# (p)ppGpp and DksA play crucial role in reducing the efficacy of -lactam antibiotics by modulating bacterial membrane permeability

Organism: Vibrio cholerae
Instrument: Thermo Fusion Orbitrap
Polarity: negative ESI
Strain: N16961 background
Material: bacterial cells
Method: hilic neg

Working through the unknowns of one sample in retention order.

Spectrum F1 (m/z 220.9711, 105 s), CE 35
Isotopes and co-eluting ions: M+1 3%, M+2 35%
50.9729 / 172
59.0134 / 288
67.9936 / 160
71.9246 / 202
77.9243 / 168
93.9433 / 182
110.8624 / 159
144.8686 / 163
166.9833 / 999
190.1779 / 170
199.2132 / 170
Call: Reads as inorganic or metal-containing ion.

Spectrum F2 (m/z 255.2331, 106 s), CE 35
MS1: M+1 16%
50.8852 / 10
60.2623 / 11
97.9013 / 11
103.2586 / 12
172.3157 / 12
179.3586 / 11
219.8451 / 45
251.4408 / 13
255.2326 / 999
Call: Tentative composition C16H31O2-. This scan alone may not settle the call.

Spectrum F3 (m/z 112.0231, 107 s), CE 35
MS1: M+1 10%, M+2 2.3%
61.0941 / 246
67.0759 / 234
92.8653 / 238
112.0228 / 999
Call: Tentative composition C4H3N2O2-. What was isolated is the M+1 isotope of that ion.

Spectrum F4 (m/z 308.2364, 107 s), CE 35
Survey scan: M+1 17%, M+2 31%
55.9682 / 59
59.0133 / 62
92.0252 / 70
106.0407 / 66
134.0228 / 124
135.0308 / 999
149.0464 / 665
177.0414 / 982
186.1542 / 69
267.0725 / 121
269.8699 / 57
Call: Unknown.

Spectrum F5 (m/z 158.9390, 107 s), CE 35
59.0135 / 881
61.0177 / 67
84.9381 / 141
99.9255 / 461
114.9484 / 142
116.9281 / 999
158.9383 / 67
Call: Reads as inorganic or metal-containing ion.

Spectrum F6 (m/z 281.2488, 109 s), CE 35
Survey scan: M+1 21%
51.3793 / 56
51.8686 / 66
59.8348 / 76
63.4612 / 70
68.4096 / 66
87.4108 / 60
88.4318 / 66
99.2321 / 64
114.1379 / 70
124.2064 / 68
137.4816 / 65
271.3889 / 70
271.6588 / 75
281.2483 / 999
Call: Tentative composition C18H33O2-. This scan alone may not settle the call.

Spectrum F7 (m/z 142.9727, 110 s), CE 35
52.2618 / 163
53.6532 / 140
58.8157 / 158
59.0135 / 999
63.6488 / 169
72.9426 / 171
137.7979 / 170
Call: Reads as inorganic or metal-containing ion. This scan alone may not settle the call. The spectrum may be mixed.

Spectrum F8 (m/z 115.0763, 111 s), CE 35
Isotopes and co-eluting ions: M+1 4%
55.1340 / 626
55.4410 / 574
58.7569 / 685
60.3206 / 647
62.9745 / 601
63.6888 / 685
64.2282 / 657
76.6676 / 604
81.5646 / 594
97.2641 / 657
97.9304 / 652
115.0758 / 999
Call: Tentative composition C6H11O2-. This scan alone may not settle the call. Much of the strong signal is not assigned to this ion.
